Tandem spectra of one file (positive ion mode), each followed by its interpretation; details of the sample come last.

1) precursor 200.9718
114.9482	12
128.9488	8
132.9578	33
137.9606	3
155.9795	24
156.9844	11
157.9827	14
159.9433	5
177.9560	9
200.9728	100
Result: Likely inorganic or metal-containing ion. Estimated probability 0.80. Elutes at 10.1 min.

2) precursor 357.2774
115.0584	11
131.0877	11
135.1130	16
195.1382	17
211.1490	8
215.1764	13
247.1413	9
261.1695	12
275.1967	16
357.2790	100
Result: Ion formula probably C24H37O2+. A better scan would help confirm this. Elutes at 9.9 min.

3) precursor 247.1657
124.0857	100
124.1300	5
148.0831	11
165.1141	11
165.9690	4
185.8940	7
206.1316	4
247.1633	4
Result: Ion formula probably C12H19N6+. A better scan would help confirm this. Estimated probability 0.90. Elutes at 10.1 min.
Fragment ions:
247.1633 = precursor
124.0857 = C6H10N3+ (C6H9N3 lost)

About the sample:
Source: Homo sapiens
Acquired on: maXis
Run details: method: maXis QTOF LC-MS
Project: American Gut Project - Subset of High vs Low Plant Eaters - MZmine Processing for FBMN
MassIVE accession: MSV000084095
